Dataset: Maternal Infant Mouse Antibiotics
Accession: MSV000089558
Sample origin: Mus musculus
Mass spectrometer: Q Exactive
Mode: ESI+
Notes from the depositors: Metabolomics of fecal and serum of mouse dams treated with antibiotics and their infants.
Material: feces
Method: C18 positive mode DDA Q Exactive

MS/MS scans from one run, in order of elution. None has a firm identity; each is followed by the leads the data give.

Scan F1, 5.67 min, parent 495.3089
229.048	13	C6H14O7P+
173.021	22	C3H10O6P+
155.011	100	C3H8O5P+
109.101	6	C8H13+
98.984	54	H4O4P+
97.101	4	C7H13+
95.086	10	C7H11+
83.086	4	C6H11+
81.070	9	C6H9+
67.055	5	C5H7+
Interpretation: Ion C24H48O8P+, likely [M+H]+ of C24H47O8P; structure open. Class: Glycerophospholipids. (p = 0.99)

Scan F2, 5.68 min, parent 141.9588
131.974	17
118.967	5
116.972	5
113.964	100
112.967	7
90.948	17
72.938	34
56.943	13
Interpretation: Reads as inorganic or metal-containing ion. (p = 0.80)

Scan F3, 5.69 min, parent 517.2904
517.291	29	C24H47NaO8P+ (precursor)
426.247	5
425.244	10	C21H39NaO5P+ (loss of C3H8O3)
251.030	54	C6H13NaO7P+
195.003	34	C3H9NaO6P+
177.055	6	C10H9O3+
176.993	100	C3H7NaO5P+
165.091	4	C10H13O2+
135.117	5	C10H15+
133.101	5	C10H13+
123.117	5	C9H15+
121.101	11
119.086	4	C9H11+
109.101	10	C8H13+
107.086	5	C8H11+
104.107	14
95.086	11	C7H11+
93.070	8	C7H9+
81.070	13	C6H9+
71.086	7	C5H11+
69.070	7	C5H9+
67.055	8	C5H7+
Interpretation: Tentatively the lipid LPG O-18:2 (C24H47O8P, [M+Na]+). (p = 0.68)

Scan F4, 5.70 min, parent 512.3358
247.058	4	C6H16O8P+
229.048	19	C6H14O7P+
173.021	23	C3H10O6P+
155.011	100	C3H8O5P+
146.090	4
145.086	26	C7H13O3+
124.043	7
109.101	8	C8H13+
98.984	49	H4O4P+
97.101	7	C7H13+
95.086	10	C7H11+
83.086	7	C6H11+
81.070	9	C6H9+
69.070	6	C5H9+
67.055	5	C5H7+
Interpretation: Ion formula probably C24H51NO8P+. This ion alone may not settle the call. (p = 0.85)

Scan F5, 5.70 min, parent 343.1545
295.229	5
294.215	18
293.211	53
283.263	6
277.217	12
164.079	10
163.076	100	C10H11O2+
139.112	11	C9H15O+
125.096	9	C8H13O+
121.101	10
109.101	6	C8H13+
107.086	7	C8H11+
105.034	68	C7H5O+
99.081	6	C6H11O+
97.101	8	C7H13+
95.086	7	C7H11+
83.086	6	C6H11+
81.070	10	C6H9+
76.040	12
71.086	9	C5H11+
69.070	6	C5H9+
67.055	6	C5H7+
Interpretation: [M+H]+ of C20H22O5; best candidate, uncertain: Di(propylene glycol) dibenzoate, CC(COCC(C)OC(=O)c1ccccc1)OC(=O)c1ccccc1. This scan alone may not settle the call. (p = 0.52).
Chance of each structure for C20H22O5 [M+H]+: 0.52 Di(propylene glycol) dibenzoate, CC(COCC(C)OC(=O)c1ccccc1)OC(=O)c1ccccc1 | 0.12 2-(2-benzoyloxypropoxy)propyl benzoate, CC(COC(=O)c1ccccc1)OCC(C)OC(=O)c1ccccc1 | 0.07 1-(1-benzoyloxypropoxy)propyl benzoate, CCC(OC(=O)c1ccccc1)OC(CC)OC(=O)c1ccccc1 | 0.07 3-(3-benzoyloxypropoxy)propyl benzoate, O=C(OCCCOCCCOC(=O)c1ccccc1)c1ccccc1 | 0.04 2-(1-benzoyloxypropan-2-yloxy)propyl benzoate, CC(COC(=O)c1ccccc1)OC(C)COC(=O)c1ccccc1 | 0.18 none of these

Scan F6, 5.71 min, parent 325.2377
307.227	7	C19H31O3+ (loss of H2O)
294.215	19
293.212	100	C18H29O3+ (loss of CH4O)
275.201	5	C18H27O2+ (loss of CH6O2)
125.096	8	C8H13O+
107.086	5	C8H11+
99.081	7	C6H11O+
97.101	8	C7H13+
95.086	7	C7H11+
93.070	5	C7H9+
83.086	5	C6H11+
81.070	10	C6H9+
71.086	14	C5H11+
67.055	7	C5H7+
62.061	39
55.055	4	C4H7+
Interpretation: Ion C19H33O4+, likely [M+H]+ of C19H32O4; structure open. (p = 0.85)

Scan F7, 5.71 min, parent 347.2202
347.220	100	C19H32NaO4+ (precursor)
311.259	7
280.235	8
279.232	19	C18H31O2+ (loss of CHNaO2)
217.144	12	C11H21O4+
215.165	6	C12H23O3+
201.149	25	C11H21O3+
183.138	8	C11H19O2+
147.117	6	C11H15+
139.112	14	C9H15O+
135.117	6	C10H15+
123.117	7	C9H15+
121.101	18
109.101	12	C8H13+
107.086	6	C8H11+
97.101	8	C7H13+
95.086	15	C7H11+
93.070	7	C7H9+
83.086	6	C6H11+
81.070	21	C6H9+
69.070	9	C5H9+
67.055	9	C5H7+
Interpretation: Ion formula probably C19H32NaO4+. (p = 0.54)

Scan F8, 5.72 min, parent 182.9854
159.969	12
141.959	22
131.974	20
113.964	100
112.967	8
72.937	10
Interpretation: Reads as inorganic or metal-containing ion. (p = 0.80)

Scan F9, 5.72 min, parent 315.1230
150.063	11
149.060	100	C9H9O2+
105.034	14	C7H5O+ benzoyl
Interpretation: [M+H]+ of C18H18O5, probably Diethylene glycol dibenzoate, O=C(OCCOCCOC(=O)c1ccccc1)c1ccccc1. (p = 0.84).
Chance of each structure for C18H18O5 [M+H]+: 0.84 Diethylene glycol dibenzoate, O=C(OCCOCCOC(=O)c1ccccc1)c1ccccc1 | 0.16 none of these

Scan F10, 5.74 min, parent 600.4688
415.254	6	C18H39O10+
177.112	10	C8H17O4+
133.086	53	C6H13O3+
109.101	4	C8H13+
89.060	100	C4H9O2+
87.044	7	C4H7O2+
59.050	6	C3H7O+
Interpretation: [M+NH4]+ of C30H62O10; probably Polidocanol, CCCCCCCCCCCCOCCOCCOCCOCCOCCOCCOCCOCCOCCO or a near isomer. (p = 0.83).
Chance of each structure for C30H62O10 [M+NH4]+: 0.83 Polidocanol, CCCCCCCCCCCCOCCOCCOCCOCCOCCOCCOCCOCCOCCO | 0.17 none of these

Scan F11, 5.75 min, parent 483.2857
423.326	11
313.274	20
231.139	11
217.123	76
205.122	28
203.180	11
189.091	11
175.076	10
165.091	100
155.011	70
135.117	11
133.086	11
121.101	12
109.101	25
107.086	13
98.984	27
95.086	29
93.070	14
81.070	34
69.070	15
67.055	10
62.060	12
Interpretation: Low-mass fragments fit 165.091 C10H13O2+, 135.117 C10H15+, 133.086 C6H13O3+, 109.101 C8H13+, 107.086 C8H11+, 95.086 C7H11+, 93.070 C7H9+, 81.070 C6H9+, 69.070 C5H9+, 67.055 C5H7+, 62.060 C2H8NO+.

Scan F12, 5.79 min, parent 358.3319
267.269	13	C18H35O+ (loss of C3H9NO2)
163.076	100
137.133	13	C10H17+
125.133	8	C9H17+
123.117	24	C9H15+
111.117	29	C8H15+
109.101	52	C8H13+
105.034	31
103.039	8	C4H7O3+
97.101	64	C7H13+
96.089	8
95.086	89	C7H11+
85.101	6	C6H13+
83.086	43	C6H11+
81.070	60	C6H9+
75.044	53	C3H7O2+
71.086	12	C5H11+
69.070	27	C5H9+
67.055	23	C5H7+
57.070	15	C4H9+
57.034	38	C3H5O+
55.055	11	C4H7+
Interpretation: Composition C21H44NO3+; not identified further. (p = 0.96)

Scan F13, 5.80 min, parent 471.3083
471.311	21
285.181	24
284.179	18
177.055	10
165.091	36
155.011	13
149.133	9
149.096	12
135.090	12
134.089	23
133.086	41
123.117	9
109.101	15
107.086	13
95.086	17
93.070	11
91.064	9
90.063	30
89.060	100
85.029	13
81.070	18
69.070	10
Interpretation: Ranked ion formulas (unconfirmed): C22H48O8P+ (score 0.12, explains 70%). Low-mass fragments fit 165.091 C10H13O2+, 149.133 C11H17+, 149.096 C10H13O+, 133.086 C6H13O3+, 123.117 C9H15+, 109.101 C8H13+, 107.086 C8H11+, 95.086 C7H11+, 93.070 C7H9+, 89.060 C4H9O2+, 85.029 C4H5O2+, 81.070 C6H9+, 69.070 C5H9+. Possible markers: 133.086 (polyethylene glycol unit), 89.060 (polyethylene glycol unit).

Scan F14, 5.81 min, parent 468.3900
284.179	6
283.176	44	C12H27O7+
177.112	13
133.086	57
90.063	4
89.060	100
Interpretation: Ion C24H54NO7+, likely [M+NH4]+ of C24H50O7; structure open. (p = 0.84).
Chance of each structure for C24H50O7 [M+NH4]+: 0.38 Hexaethylene glycol monododecyl ether, CCCCCCCCCCCCOCCOCCOCCOCCOCCOCCO | 0.05 CCCCCCCCCCC(C)OCCOCCOCCOCCOCCOCCO (in silico) | 0.57 none of these

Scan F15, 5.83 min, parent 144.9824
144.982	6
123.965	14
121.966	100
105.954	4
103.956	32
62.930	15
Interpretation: Reads as inorganic or metal-containing ion. (p = 0.80)
